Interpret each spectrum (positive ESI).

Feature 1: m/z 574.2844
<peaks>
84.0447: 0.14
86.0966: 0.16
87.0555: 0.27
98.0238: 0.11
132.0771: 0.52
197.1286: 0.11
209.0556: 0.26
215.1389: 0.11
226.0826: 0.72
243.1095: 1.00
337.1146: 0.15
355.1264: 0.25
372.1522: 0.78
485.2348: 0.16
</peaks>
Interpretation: Fragments with one fitting formula: 98.0238 C4H4NO2+, 87.0555 C3H7N2O+, 86.0966 C5H12N+, 84.0447 C4H6NO+. tR 99 s.

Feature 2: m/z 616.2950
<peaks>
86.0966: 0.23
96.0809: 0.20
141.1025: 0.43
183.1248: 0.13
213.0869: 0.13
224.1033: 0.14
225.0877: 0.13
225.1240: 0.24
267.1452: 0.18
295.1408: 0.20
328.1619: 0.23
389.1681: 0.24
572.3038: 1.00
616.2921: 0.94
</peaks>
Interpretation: Neutral losses: CO2 to 572.3038. Fragments with one fitting formula: 141.1025 C7H13N2O+, 96.0809 C6H10N+, 86.0966 C5H12N+. Often a marker: 86.0966 (leucine or isoleucine immonium); isomers are possible. tR 101 s.

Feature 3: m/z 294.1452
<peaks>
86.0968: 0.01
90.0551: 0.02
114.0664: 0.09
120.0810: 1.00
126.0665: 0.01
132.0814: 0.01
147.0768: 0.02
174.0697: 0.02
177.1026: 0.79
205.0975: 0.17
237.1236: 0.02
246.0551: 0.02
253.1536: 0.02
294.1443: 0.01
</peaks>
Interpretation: Tentatively Gly-Phe-Ala, CC(NC(=O)C(Cc1ccccc1)NC(=O)CN)C(=O)O or a related isomer (C14H19N3O4, [M+H]+). Class: Carboxylic acids and derivatives. Confidence 0.50. tR 113 s.
Ranked candidates for C14H19N3O4 [M+H]+: Gly-Phe-Ala, CC(NC(=O)C(Cc1ccccc1)NC(=O)CN)C(=O)O: 50% | other: 50%
Peak formulas, by exact mass: m/z 294.1443 C14H20N3O4+ (precursor) | m/z 205.0975 C11H13N2O2+ loss of C3H7NO2 | m/z 177.1026 C10H13N2O+ | m/z 120.0810 C8H10N+ | m/z 114.0664 C4H8N3O+

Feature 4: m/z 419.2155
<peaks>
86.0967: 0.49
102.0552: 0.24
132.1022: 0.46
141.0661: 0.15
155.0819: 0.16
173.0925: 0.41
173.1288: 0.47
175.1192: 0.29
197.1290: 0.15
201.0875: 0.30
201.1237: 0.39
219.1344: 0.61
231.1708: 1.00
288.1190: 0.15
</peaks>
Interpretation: Ion C17H31N4O8+, likely [M+H]+ of C17H30N4O8; structure open. Class: Polypeptides. A better scan would help confirm this. Confidence 0.83. tR 118 s.
Ranked candidates for C17H30N4O8 [M+H]+: CC(C)CC(NC(=O)C(CO)NC(=O)C(CCC(=O)O)NC(=O)C(C)N)C(=O)O (in silico): 10% | CCC(C)C(NC(=O)C(CO)NC(=O)C(CCC(=O)O)NC(=O)C(C)N)C(=O)O (in silico): 3% | other: 87%
Peak formulas, by exact mass: m/z 288.1190 C11H18N3O6+ | m/z 231.1708 C11H23N2O3+ | m/z 219.1344 C9H19N2O4+ | m/z 201.1237 C9H17N2O3+ | m/z 201.0875 C8H13N2O4+ | m/z 197.1290 C10H17N2O2+ | m/z 175.1192 C6H15N4O2+ | m/z 173.1288 C8H17N2O2+ | m/z 173.0925 C7H13N2O3+ | m/z 155.0819 C7H11N2O2+ | m/z 141.0661 C6H9N2O2+ | m/z 132.1022 C6H14NO2+ | m/z 102.0552 C4H8NO2+ | m/z 86.0967 C5H12N+

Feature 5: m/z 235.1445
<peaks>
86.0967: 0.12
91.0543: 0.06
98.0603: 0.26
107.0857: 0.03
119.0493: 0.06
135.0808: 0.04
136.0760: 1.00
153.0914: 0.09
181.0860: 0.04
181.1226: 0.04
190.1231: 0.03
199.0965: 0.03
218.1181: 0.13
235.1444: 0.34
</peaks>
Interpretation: Tentatively 2-amino-3-(4-hydroxyphenyl)-1-pyrrolidin-1-ylpropan-1-one, NC(Cc1ccc(O)cc1)C(=O)N1CCCC1 (C13H18N2O2, [M+H]+). Class: Carboxylic acids and derivatives. Confidence 0.67. tR 118 s.
Ranked candidates for C13H18N2O2 [M+H]+: 2-amino-3-(4-hydroxyphenyl)-1-pyrrolidin-1-ylpropan-1-one, NC(Cc1ccc(O)cc1)C(=O)N1CCCC1: 67% | other: 33%
Peak formulas, by exact mass: m/z 235.1444 C13H19N2O2+ (precursor) | m/z 218.1181 C13H16NO2+ loss of NH3 | m/z 153.0914 C9H13O2+ loss of C4H6N2 | m/z 136.0760 C8H10NO+ loss of C5H9NO | m/z 135.0808 C9H11O+ | m/z 119.0493 C8H7O+ | m/z 98.0603 C5H8NO+ | m/z 91.0543 C7H7+ | m/z 86.0967 C5H12N+

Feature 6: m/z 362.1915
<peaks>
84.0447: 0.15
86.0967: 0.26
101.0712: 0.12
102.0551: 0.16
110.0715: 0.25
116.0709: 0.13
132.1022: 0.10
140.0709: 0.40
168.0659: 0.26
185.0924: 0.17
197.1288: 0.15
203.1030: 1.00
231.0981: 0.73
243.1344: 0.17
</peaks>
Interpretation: Tentatively Thr-Glu-Ile, CCC(C)C(NC(=O)C(CCC(=O)O)NC(=O)C(N)C(C)O)C(=O)O or a related isomer (C15H27N3O7, [M+H]+). Class: Polypeptides. Confidence 0.51. tR 119 s.
Ranked candidates for C15H27N3O7 [M+H]+: Thr-Glu-Leu, CC(C)CC(NC(=O)C(CCC(=O)O)NC(=O)C(N)C(C)O)C(=O)O: 25% | Thr-Glu-Ile, CCC(C)C(NC(=O)C(CCC(=O)O)NC(=O)C(N)C(C)O)C(=O)O: 9% | other: 66%
Peak formulas, by exact mass: m/z 243.1344 C11H19N2O4+ | m/z 231.0981 C9H15N2O5+ | m/z 203.1030 C8H15N2O4+ | m/z 197.1288 C10H17N2O2+ | m/z 185.0924 C8H13N2O3+ | m/z 168.0659 C8H10NO3+ | m/z 140.0709 C7H10NO2+ | m/z 132.1022 C6H14NO2+ | m/z 116.0709 C5H10NO2+ | m/z 110.0715 C5H8N3+ | m/z 102.0551 C4H8NO2+ | m/z 101.0712 C4H9N2O+ | m/z 86.0967 C5H12N+ | m/z 84.0447 C4H6NO+

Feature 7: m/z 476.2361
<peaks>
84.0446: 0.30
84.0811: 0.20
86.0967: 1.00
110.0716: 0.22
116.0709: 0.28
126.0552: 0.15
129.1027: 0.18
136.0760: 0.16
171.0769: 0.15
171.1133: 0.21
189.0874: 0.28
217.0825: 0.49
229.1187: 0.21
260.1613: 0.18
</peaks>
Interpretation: Fragments with one fitting formula: 171.1133 C8H15N2O2+, 171.0769 C7H11N2O3+, 136.0760 C8H10NO+, 129.1027 C6H13N2O+, 126.0552 C6H8NO2+, 116.0709 C5H10NO2+, 110.0716 C5H8N3+, 86.0967 C5H12N+, 84.0811 C5H10N+, 84.0446 C4H6NO+. Often a marker: 136.0760 (tyrosine immonium), 110.0716 (histidine immonium), 86.0967 (leucine or isoleucine immonium); isomers are possible. tR 119 s.

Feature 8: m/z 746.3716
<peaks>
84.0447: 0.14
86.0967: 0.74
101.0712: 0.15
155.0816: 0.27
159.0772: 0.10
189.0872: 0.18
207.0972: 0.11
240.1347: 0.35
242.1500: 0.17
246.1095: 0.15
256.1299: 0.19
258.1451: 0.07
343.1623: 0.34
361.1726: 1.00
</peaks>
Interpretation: Fragments with one fitting formula: 159.0772 C6H11N2O3+, 155.0816 C7H11N2O2+, 101.0712 C4H9N2O+, 86.0967 C5H12N+, 84.0447 C4H6NO+. Often a marker: 86.0967 (leucine or isoleucine immonium); isomers are possible. Candidate ion formulas, none certain: C34H56N3O15+, score 0.22. tR 119 s.

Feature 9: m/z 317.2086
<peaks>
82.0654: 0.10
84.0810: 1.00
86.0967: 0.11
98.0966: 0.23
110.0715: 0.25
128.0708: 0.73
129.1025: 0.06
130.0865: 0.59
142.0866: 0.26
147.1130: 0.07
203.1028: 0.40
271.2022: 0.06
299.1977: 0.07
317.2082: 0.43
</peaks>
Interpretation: Ion C15H29N2O5+, likely [M+H]+ of C15H28N2O5; structure open. Class: Carboxylic acids and derivatives. Confidence 0.85. tR 119 s.
Peak formulas, by exact mass: m/z 317.2082 C15H29N2O5+ (precursor) | m/z 299.1977 C15H27N2O4+ loss of H2O | m/z 271.2022 C14H27N2O3+ loss of CH2O2 | m/z 203.1028 C8H15N2O4+ | m/z 147.1130 C6H15N2O2+ | m/z 142.0866 C7H12NO2+ | m/z 130.0865 C6H12NO2+ | m/z 129.1025 C6H13N2O+ | m/z 128.0708 C6H10NO2+ | m/z 98.0966 C6H12N+ | m/z 86.0967 C5H12N+ | m/z 84.0810 C5H10N+ | m/z 82.0654 C5H8N+

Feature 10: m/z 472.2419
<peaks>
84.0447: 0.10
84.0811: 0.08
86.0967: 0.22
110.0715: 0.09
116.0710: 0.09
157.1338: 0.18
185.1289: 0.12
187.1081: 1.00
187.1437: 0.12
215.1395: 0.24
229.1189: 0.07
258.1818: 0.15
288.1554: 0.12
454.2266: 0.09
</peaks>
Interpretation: Fragments with one fitting formula: 157.1338 C8H17N2O+, 116.0710 C5H10NO2+, 110.0715 C5H8N3+, 86.0967 C5H12N+, 84.0811 C5H10N+, 84.0447 C4H6NO+. Often a marker: 86.0967 (leucine or isoleucine immonium); isomers are possible. tR 120 s.

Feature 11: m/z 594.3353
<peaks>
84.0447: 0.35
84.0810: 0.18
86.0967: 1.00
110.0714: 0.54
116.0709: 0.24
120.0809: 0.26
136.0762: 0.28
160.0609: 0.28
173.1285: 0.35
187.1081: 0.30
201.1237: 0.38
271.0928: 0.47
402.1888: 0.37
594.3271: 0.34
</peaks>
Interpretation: Fragments with one fitting formula: 160.0609 C6H10NO4+, 136.0762 C8H10NO+, 120.0809 C8H10N+, 116.0709 C5H10NO2+, 110.0714 C5H8N3+, 86.0967 C5H12N+, 84.0810 C5H10N+, 84.0447 C4H6NO+. Often a marker: 136.0762 (tyrosine immonium), 120.0809 (phenylalanine immonium), 110.0714 (histidine immonium); isomers are possible. tR 120 s.

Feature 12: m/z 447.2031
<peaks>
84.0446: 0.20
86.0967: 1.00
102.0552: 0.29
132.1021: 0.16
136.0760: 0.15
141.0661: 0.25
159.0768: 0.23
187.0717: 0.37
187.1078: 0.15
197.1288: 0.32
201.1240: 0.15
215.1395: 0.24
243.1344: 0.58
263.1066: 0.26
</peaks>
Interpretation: Fragments with one fitting formula: 159.0768 C6H11N2O3+, 141.0661 C6H9N2O2+, 136.0760 C8H10NO+, 132.1021 C6H14NO2+, 102.0552 C4H8NO2+, 86.0967 C5H12N+, 84.0446 C4H6NO+. Often a marker: 86.0967 (leucine or isoleucine immonium), 84.0446 (glutamate or glutamine fragment); isomers are possible. Candidate ion formulas, none certain: C25H27N4O4+, score 0.45. tR 121 s.

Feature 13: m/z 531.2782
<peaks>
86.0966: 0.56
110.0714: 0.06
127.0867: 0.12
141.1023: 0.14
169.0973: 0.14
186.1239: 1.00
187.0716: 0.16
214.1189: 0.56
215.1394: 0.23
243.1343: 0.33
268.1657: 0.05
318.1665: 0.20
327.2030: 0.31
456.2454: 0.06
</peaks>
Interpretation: Fragments with one fitting formula: 169.0973 C8H13N2O2+, 141.1023 C7H13N2O+, 127.0867 C6H11N2O+, 110.0714 C5H8N3+, 86.0966 C5H12N+. Often a marker: 86.0966 (leucine or isoleucine immonium); isomers are possible. Candidate ion formulas, none certain: C22H39N6O9+, score 0.12. tR 123 s.

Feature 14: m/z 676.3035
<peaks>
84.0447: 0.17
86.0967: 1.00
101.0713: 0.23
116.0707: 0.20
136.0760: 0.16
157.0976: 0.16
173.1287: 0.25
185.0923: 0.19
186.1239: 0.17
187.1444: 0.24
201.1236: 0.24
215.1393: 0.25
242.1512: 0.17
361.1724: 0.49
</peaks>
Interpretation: Fragments with one fitting formula: 173.1287 C8H17N2O2+, 157.0976 C7H13N2O2+, 136.0760 C8H10NO+, 116.0707 C5H10NO2+, 101.0713 C4H9N2O+, 86.0967 C5H12N+, 84.0447 C4H6NO+. Often a marker: 136.0760 (tyrosine immonium), 86.0967 (leucine or isoleucine immonium), 84.0447 (glutamate or glutamine fragment); isomers are possible. tR 125 s.

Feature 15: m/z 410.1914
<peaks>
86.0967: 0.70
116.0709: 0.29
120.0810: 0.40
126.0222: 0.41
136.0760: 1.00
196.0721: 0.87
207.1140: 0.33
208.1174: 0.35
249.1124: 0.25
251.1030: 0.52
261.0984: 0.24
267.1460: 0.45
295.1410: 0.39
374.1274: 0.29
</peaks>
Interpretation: Fragments with one fitting formula: 136.0760 C8H10NO+, 120.0810 C8H10N+, 116.0709 C5H10NO2+, 86.0967 C5H12N+. Often a marker: 136.0760 (tyrosine immonium), 120.0810 (phenylalanine immonium); isomers are possible. tR 129 s.

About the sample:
Organism: Mus musculus
Acquired on: Q Exactive
Material: feces
Dataset: IHCair BSH mouse fecal QE
Keywords: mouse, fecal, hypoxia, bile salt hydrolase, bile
